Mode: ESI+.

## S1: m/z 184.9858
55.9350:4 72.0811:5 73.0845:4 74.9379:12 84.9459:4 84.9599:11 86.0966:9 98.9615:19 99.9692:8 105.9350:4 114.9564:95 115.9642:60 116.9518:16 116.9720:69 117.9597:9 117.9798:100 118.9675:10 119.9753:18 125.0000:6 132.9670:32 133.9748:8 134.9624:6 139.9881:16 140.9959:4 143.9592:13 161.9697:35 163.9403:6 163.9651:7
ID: Reads as inorganic or metal-containing ion. tR 212 s.

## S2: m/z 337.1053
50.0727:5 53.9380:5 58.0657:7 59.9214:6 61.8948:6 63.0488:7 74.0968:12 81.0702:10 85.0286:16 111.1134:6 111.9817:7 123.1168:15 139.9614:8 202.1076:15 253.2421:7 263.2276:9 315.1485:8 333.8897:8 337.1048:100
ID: Tentative composition C18H18NaO5+. This scan alone may not settle the call. tR 198 s.

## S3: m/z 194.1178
58.0657:16[C3H8N+] 72.0810:3[C4H10N+] 83.9299:6 85.9456:4 89.0598:7 91.8916:3 93.0698:5[C7H9+] 101.9403:3 107.0492:2[C7H7O+] 107.0856:3[C8H11+] 113.9404:3 121.1013:5[C9H13+] 123.0807:2[C8H11O+] 125.9643:5 126.9722:5 130.0170:4 131.9510:9 135.0441:48[C8H7O2+] 135.1169:19[C10H15+] 136.0475:4 136.1203:3 137.0962:8[C9H13O+] 139.0866:5 149.9618:8 159.1171:3 170.9735:3 172.9778:6 194.1176:100[precursor]
ID: Likely formula C11H15NO2 ([M+H]+, ion C11H16NO2+). tR 200 s.

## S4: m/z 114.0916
55.0548:4[C4H7+] 55.9349:3 57.0340:1[C3H5O+] 58.0657:2[C3H8N+] 60.0449:2[C2H6NO+] 67.0296:2 67.0547:1[C5H7+] 68.0498:2[C4H6N+] 69.0338:1[C4H5O+] 69.0703:4[C5H9+] 70.0656:6[C4H8N+] 71.0294:8 71.0497:1[C4H7O+] 72.0282:1 72.0448:2[C3H6NO+] 72.0812:15[C4H10N+] 72.9374:6 74.0968:3 79.0545:4[C6H7+] 80.0755:1 81.0577:1 86.0602:5[C4H8NO+] 90.9478:2 91.8915:1 96.0445:2 96.0808:13[C6H10N+] 97.0649:3[C6H9O+] 114.0915:100[precursor]
ID: Likely formula C6H11NO ([M+H]+, ion C6H12NO+). tR 200 s.
Structure candidates for C6H11NO [M+H]+, most likely first: 3-iminohexan-2-one, CCCC(=N)C(C)=O 0.08 | 2-Acetylpyrrolidine, CC(=O)C1CCCN1 0.05 | 5-iminohexan-2-one, CC(=N)CCC(C)=O 0.03 | none of these 0.84

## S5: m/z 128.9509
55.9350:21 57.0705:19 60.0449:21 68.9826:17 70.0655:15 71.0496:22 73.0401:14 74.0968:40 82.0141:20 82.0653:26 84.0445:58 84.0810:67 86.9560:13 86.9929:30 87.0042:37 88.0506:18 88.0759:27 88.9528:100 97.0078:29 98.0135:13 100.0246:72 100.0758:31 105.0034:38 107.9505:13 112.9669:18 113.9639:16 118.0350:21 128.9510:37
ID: Unassigned. tR 204 s.

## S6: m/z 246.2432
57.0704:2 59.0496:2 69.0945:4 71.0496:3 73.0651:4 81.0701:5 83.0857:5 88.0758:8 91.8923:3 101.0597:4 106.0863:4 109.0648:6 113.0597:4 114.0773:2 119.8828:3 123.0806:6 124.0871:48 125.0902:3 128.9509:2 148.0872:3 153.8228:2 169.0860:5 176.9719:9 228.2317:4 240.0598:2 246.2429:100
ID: Tentative composition C14H32NO2+. tR 214 s.

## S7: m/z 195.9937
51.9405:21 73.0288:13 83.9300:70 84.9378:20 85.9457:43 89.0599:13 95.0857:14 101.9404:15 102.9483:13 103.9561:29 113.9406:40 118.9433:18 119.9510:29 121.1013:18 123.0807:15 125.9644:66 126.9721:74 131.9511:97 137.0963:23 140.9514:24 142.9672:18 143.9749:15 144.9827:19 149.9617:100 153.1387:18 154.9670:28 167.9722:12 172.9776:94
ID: Reads as inorganic or metal-containing ion. tR 211 s.

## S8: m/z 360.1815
85.0286:4 105.0336:37[C7H5O+] 106.0369:4 145.0499:4 163.0755:100[C10H11O2+] 164.0790:10
ID: [M+NH4]+ of C20H22O5; best candidate, uncertain: Di(propylene glycol) dibenzoate, CC(COCC(C)OC(=O)c1ccccc1)OC(=O)c1ccccc1. tR 211 s.
Structure candidates for C20H22O5 [M+NH4]+, most likely first: Di(propylene glycol) dibenzoate, CC(COCC(C)OC(=O)c1ccccc1)OC(=O)c1ccccc1 0.62 | 2-(2-benzoyloxypropoxy)propyl benzoate, CC(COC(=O)c1ccccc1)OCC(C)OC(=O)c1ccccc1 0.14 | 2-(1-benzoyloxypropan-2-yloxy)propyl benzoate, CC(COC(=O)c1ccccc1)OC(C)COC(=O)c1ccccc1 0.06 | 3-(3-benzoyloxypropoxy)propyl benzoate, O=C(OCCCOCCCOC(=O)c1ccccc1)c1ccccc1 0.04 | none of these 0.14

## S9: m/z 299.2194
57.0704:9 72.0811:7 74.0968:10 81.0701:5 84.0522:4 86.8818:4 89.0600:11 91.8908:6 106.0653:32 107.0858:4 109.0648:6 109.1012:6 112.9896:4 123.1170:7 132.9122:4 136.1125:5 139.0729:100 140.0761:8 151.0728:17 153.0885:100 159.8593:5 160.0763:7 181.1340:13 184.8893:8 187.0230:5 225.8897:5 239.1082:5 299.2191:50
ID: Fragments with one fitting formula: 106.0653 C7H8N+, 89.0600 C4H9O2+, 74.0968 C4H12N+, 72.0811 C4H10N+, 57.0704 C4H9+. tR 207 s.

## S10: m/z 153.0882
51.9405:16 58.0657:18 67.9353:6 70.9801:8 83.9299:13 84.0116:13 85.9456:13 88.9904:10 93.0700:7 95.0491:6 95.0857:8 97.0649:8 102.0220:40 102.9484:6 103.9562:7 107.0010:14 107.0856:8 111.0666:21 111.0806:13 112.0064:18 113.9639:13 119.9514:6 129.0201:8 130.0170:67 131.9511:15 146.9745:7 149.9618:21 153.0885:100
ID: Fragments with one fitting formula: 111.0806 C7H11O+, 111.0666 C4H7N4+, 97.0649 C6H9O+, 95.0491 C6H7O+. tR 205 s.

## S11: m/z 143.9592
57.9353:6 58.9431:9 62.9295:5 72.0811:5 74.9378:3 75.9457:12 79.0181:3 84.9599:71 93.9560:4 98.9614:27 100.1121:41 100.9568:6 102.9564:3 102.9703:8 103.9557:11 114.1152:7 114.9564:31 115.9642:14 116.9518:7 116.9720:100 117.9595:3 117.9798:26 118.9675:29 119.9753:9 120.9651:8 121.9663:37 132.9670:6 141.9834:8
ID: Reads as inorganic or metal-containing ion. tR 214 s.

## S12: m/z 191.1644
57.0704:19[C4H9+] 58.0656:5 59.0496:100[C3H7O+] 73.0287:32[C3H5O2+] 86.0965:3 91.0545:3 100.0243:5 105.9630:3 110.0089:9 119.0492:12 120.9491:6 122.9647:7 123.9644:4 123.9726:7 128.0194:36 133.0650:15 145.9807:4
ID: Likely formula C10H22O3 ([M+H]+, ion C10H23O3+). Class: Organooxygen compounds. tR 210 s.

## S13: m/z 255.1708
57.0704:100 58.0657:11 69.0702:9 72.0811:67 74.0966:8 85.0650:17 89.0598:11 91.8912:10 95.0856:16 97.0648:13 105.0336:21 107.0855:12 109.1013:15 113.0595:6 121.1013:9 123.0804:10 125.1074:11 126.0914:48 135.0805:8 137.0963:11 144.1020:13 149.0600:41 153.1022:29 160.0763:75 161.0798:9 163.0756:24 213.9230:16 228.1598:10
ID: Candidate ion formulas, none certain: C13H23N2O3+, score 0.48. Fragments with one fitting formula: 153.1022 C8H13N2O+, 144.1020 C7H14NO2+, 137.0963 C9H13O+, 135.0805 C9H11O+, 126.0914 C7H12NO+, 125.1074 C7H13N2+, 123.0804 C8H11O+, 121.1013 C9H13+, 113.0595 C6H9O2+, 109.1013 C8H13+, 107.0855 C8H11+, 97.0648 C6H9O+, 95.0856 C7H11+, 89.0598 C4H9O2+, 85.0650 C5H9O+, 74.0966 C4H12N+, 72.0811 C4H10N+, 69.0702 C5H9+, 58.0657 C3H8N+, 57.0704 C4H9+. tR 215 s.

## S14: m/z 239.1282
58.0657:6 59.0497:43[C3H7O+] 60.0813:6 69.0703:4 73.0287:4 80.9922:4 81.0701:4[C6H9+] 83.0860:5[C6H11+] 89.0598:6[C4H9O2+] 90.9767:30 95.0858:5[C7H11+] 105.0336:100[C7H5O+] 106.0370:6 109.1013:4 121.1013:6[C9H13+] 123.0806:15[C8H11O+] 123.1170:4[C9H15+] 135.0445:6[C8H7O2+] 135.1166:4 147.0677:4 149.0598:25[C9H9O2+] 163.0755:77[C10H11O2+] 163.1122:5[C11H15O+] 164.0789:10 178.1225:4 181.0494:5[C9H9O4+] 192.9115:4 220.8843:4
ID: Tentative composition C13H19O4+. tR 214 s.

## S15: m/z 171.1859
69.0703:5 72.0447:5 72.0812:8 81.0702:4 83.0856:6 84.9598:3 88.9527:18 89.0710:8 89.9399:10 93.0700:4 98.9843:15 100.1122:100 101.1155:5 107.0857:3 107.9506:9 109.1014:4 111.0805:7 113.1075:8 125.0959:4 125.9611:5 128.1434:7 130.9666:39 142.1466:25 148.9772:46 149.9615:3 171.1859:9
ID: Likely formula C10H22N2 ([M+H]+, ion C10H23N2+). Much of the strong signal is not assigned to this ion. tR 198 s.

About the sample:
Sample origin: Mus musculus
Mass spectrometer: Q Exactive
Method: C18 positive mode DDA Q Exactive
Dataset: Maternal Infant Mouse Antibiotics
MassIVE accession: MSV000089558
